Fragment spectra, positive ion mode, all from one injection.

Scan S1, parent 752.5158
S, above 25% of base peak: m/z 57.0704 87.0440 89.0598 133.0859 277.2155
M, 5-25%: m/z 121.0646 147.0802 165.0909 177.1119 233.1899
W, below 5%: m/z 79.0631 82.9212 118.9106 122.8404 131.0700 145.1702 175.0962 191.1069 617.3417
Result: [M+NH4]+ of C38H70O13; a weak lead is CC(C)(C)CC(C)(C)c1ccc(OCCOCCOCCOCCOCCOCCOCCOCCOCCOCCOCCOCCO)cc1 or something close to it. Class: Benzene and substituted derivatives. Observed at 151 s.
Candidates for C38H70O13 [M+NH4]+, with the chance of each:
- CC(C)(C)CC(C)(C)c1ccc(OCCOCCOCCOCCOCCOCCOCCOCCOCCOCCOCCOCCO)cc1: 0.44
- CCCCCCCCc1ccc(OCCOCCOCCOCCOCCOCCOCCOCCOCCOCCOCCOCCO)cc1: 0.04
- other: 0.52
Annotated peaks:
- 277.2155 C18H29O2+
- 233.1899 C16H25O+
- 177.1119 C8H17O4+
- 165.0909 C10H13O2+
- 147.0802 C10H11O+
- 133.0859 C6H13O3+
- 131.0700 C6H11O3+
- 121.0646 C8H9O+
- 89.0598 C4H9O2+
- 87.0440 C4H7O2+
- 57.0704 C4H9+

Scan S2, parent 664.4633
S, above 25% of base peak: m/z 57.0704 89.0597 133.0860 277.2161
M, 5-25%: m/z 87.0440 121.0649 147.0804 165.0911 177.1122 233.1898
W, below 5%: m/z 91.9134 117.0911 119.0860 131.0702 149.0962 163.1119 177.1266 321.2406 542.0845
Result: [M+NH4]+ of C34H62O11; a weak lead is Oxtoxynol-10, CC(C)(C)CC(C)(C)c1ccc(OCCOCCOCCOCCOCCOCCOCCOCCOCCOCCO)cc1 or something close to it. Observed at 152 s.
Candidates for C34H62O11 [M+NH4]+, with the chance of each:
- Oxtoxynol-10, CC(C)(C)CC(C)(C)c1ccc(OCCOCCOCCOCCOCCOCCOCCOCCOCCOCCO)cc1: 0.29
- CCCCCCCCc1ccc(OCCOCCOCCOCCOCCOCCOCCOCCOCCOCCO)cc1: 0.10
- other: 0.61
Annotated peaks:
- 277.2161 C18H29O2+
- 233.1898 C16H25O+
- 177.1122 C8H17O4+
- 165.0911 C10H13O2+
- 147.0804 C10H11O+
- 133.0860 C6H13O3+
- 121.0649 C8H9O+
- 89.0597 C4H9O2+
- 87.0440 C4H7O2+
- 57.0704 C4H9+

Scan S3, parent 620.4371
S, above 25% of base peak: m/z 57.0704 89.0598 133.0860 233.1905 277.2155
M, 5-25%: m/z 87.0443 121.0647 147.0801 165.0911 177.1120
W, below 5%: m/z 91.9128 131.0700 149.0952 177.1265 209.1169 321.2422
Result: [M+NH4]+ of C32H58O10; a weak lead is Igepal CA, CC(C)(C)CC(C)(C)c1ccc(OCCOCCOCCOCCOCCOCCOCCOCCOCCO)cc1 or something close to it. Observed at 152 s.
Candidates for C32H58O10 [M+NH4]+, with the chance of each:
- Igepal CA, CC(C)(C)CC(C)(C)c1ccc(OCCOCCOCCOCCOCCOCCOCCOCCOCCO)cc1: 0.29
- CCCCCCCCc1ccc(OCCOCCOCCOCCOCCOCCOCCOCCOCCO)cc1: 0.10
- other: 0.61
Annotated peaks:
- 277.2155 C18H29O2+
- 233.1905 C16H25O+
- 177.1120 C8H17O4+
- 165.0911 C10H13O2+
- 147.0801 C10H11O+
- 133.0860 C6H13O3+
- 131.0700 C6H11O3+
- 121.0647 C8H9O+
- 89.0598 C4H9O2+
- 87.0443 C4H7O2+
- 57.0704 C4H9+

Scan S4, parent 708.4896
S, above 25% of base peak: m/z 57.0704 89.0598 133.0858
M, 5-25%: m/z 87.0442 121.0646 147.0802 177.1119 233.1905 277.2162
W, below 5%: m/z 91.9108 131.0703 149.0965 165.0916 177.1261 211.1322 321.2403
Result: [M+NH4]+ of C36H66O12; a weak lead is Octoxynol-11, CC(C)(C)CC(C)(C)c1ccc(OCCOCCOCCOCCOCCOCCOCCOCCOCCOCCOCCO)cc1 or something close to it. Class: Benzene and substituted derivatives. Observed at 152 s.
Candidates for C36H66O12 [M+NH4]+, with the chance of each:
- Octoxynol-11, CC(C)(C)CC(C)(C)c1ccc(OCCOCCOCCOCCOCCOCCOCCOCCOCCOCCOCCO)cc1: 0.44
- CCCCCCCCc1ccc(OCCOCCOCCOCCOCCOCCOCCOCCOCCOCCOCCO)cc1: 0.03
- other: 0.53
Annotated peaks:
- 277.2162 C18H29O2+
- 233.1905 C16H25O+
- 177.1119 C8H17O4+
- 147.0802 C10H11O+
- 133.0858 C6H13O3+
- 131.0703 C6H11O3+
- 121.0646 C8H9O+
- 89.0598 C4H9O2+
- 87.0442 C4H7O2+
- 57.0704 C4H9+

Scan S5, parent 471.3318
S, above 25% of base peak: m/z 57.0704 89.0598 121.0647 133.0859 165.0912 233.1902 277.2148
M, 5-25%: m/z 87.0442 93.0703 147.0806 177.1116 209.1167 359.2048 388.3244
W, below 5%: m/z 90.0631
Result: [M+H]+ of C26H46O7, probably CC(C)(C)CC(C)(C)c1ccc(OCCOCCOCCOCCOCCOCCO)cc1. Class: Benzene and substituted derivatives. Observed at 153 s.
Candidates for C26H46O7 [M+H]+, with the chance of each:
- CC(C)(C)CC(C)(C)c1ccc(OCCOCCOCCOCCOCCOCCO)cc1: 0.77
- other: 0.23
Annotated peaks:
- 359.2048 C18H31O7+ (*c1ccc(OCCOCCOCCOCCOCCOCCO)cc1)
- 233.1902 C16H25O+ (*CCOc1ccc(C(C)(C)CC(C)(C)C)cc1)
- 209.1167 C12H17O3+
- 165.0912 C10H13O2+
- 147.0806 C10H11O+
- 121.0647 C8H9O+
- 93.0703 C7H9+
- 87.0442 C4H7O2+
- 57.0704 C4H9+ (*C(C)(C)C)

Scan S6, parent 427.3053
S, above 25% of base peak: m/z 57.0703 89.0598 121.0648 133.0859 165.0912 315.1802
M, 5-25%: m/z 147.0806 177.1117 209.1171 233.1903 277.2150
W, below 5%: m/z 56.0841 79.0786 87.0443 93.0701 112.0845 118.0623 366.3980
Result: [M+H]+ of C24H42O6; a weak lead is CC(C)(C)CC(C)(C)c1ccc(OCCOCCOCCOCCOCCO)cc1 or something close to it. Class: Benzene and substituted derivatives. Observed at 154 s.
Candidates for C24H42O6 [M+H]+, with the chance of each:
- CC(C)(C)CC(C)(C)c1ccc(OCCOCCOCCOCCOCCO)cc1: 0.40
- other: 0.60
Annotated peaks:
- 315.1802 C16H27O6+
- 277.2150 C18H29O2+
- 233.1903 C16H25O+
- 209.1171 C12H17O3+
- 165.0912 C10H13O2+
- 147.0806 C10H11O+
- 121.0648 C8H9O+
- 93.0701 C7H9+
- 57.0703 C4H9+

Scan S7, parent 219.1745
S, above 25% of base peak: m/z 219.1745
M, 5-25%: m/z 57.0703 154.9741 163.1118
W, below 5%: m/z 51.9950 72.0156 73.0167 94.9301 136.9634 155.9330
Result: Likely formula C15H22O ([M+H]+, ion C15H23O+). Observed at 155 s.
Candidates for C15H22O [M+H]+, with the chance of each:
- 3,5-Di-tert-butylbenzaldehyde, CC(C)(C)c1cc(C=O)cc(C(C)(C)C)c1: 0.22
- C=C1C=C(C(C)(C)C)C(=O)C(C(C)(C)C)=C1: 0.10
- other: 0.68
Annotated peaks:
- 219.1745 C15H23O+ (precursor)
- 163.1118 C11H15O+
- 57.0703 C4H9+
- 51.9950 C3O+•

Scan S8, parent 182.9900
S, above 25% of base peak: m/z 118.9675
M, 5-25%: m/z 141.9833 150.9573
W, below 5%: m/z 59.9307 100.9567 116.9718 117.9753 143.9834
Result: Likely inorganic or metal-containing ion. Observed at 181 s.

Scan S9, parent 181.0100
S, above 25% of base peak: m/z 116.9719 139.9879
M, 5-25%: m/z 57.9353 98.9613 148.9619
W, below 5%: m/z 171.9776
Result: Likely inorganic or metal-containing ion. Observed at 214 s.

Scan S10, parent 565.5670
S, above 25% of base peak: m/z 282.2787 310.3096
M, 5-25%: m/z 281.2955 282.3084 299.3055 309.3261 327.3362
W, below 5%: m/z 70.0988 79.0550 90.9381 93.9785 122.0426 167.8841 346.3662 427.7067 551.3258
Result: Likely N-[2-(hexadecanoylamino)ethyl]octadecanamide, CCCCCCCCCCCCCCCCCC(=O)NCCNC(=O)CCCCCCCCCCCCCCC or a close isomer (C36H72N2O2, [M+H]+). Class: Fatty Acyls. Observed at 236 s.
Candidates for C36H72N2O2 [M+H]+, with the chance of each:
- N-[2-(hexadecanoylamino)ethyl]octadecanamide, CCCCCCCCCCCCCCCCCC(=O)NCCNC(=O)CCCCCCCCCCCCCCC: 0.73
- other: 0.27
Annotated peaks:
- 327.3362 C20H43N2O+
- 310.3096 C20H40NO+
- 309.3261 C20H41N2+
- 299.3055 C18H39N2O+
- 282.2787 C18H36NO+
- 281.2955 C18H37N2+

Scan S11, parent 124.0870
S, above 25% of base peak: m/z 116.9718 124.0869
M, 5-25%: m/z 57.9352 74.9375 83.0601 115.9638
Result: Likely inorganic or metal-containing ion. Observed at 271 s.

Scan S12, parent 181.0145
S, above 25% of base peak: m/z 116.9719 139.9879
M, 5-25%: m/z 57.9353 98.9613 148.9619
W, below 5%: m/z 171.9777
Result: Likely inorganic or metal-containing ion. Observed at 274 s.

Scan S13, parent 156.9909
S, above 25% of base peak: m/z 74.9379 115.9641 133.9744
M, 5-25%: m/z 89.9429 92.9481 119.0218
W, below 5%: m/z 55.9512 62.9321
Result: Likely inorganic or metal-containing ion. Observed at 293 s.

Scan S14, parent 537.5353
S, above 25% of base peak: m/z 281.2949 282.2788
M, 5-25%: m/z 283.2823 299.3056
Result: [M+H]+ of C34H68N2O2; a weak lead is N-[2-(hexadecanoylamino)ethyl]hexadecanamide, CCCCCCCCCCCCCCCC(=O)NCCNC(=O)CCCCCCCCCCCCCCC or something close to it. Class: Fatty Acyls. Observed at 300 s.
Candidates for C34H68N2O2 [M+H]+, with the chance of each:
- N-[2-(hexadecanoylamino)ethyl]hexadecanamide, CCCCCCCCCCCCCCCC(=O)NCCNC(=O)CCCCCCCCCCCCCCC: 0.40
- other: 0.60
Annotated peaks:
- 299.3056 C18H39N2O+
- 282.2788 C18H36NO+
- 281.2949 C18H37N2+

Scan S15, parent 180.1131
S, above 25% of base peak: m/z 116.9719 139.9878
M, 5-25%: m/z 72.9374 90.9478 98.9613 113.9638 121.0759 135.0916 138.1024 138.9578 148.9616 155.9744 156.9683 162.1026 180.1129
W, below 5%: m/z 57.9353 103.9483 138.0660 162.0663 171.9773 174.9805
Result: The ion is C9H14N3O+. This scan alone may not settle the call. Some main peaks are unassigned, so the spectrum may be mixed. Observed at 346 s.

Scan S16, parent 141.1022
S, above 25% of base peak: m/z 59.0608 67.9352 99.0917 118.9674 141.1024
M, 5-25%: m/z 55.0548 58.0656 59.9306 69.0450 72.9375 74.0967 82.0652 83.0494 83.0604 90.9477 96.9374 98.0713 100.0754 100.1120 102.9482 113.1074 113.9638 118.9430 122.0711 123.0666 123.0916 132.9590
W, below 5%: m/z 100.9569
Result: Tentative composition C7H13N2O+. Observed at 351 s.

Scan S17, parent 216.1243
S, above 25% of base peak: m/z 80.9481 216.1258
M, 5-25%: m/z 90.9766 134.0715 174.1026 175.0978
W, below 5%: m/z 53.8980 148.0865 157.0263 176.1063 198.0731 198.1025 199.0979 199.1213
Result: The ion is C11H14N5+. This ion alone may not settle the call. Observed at 352 s.

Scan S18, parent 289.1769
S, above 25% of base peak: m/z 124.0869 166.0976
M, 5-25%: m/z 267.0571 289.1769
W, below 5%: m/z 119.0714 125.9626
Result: Likely formula C14H20N6O ([M+H]+, ion C14H21N6O+). This scan alone may not settle the call. Observed at 352 s.
Annotated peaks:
- 289.1769 C14H21N6O+ (precursor)
- 166.0976 C8H12N3O+
- 124.0869 C6H10N3+

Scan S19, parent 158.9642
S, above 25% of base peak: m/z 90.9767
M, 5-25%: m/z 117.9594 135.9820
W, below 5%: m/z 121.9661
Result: Likely inorganic or metal-containing ion. Observed at 353 s.

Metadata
Acquired on: Q Exactive
Run type: blank
Method: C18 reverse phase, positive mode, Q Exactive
Study: ONR Primary - plasma
Repository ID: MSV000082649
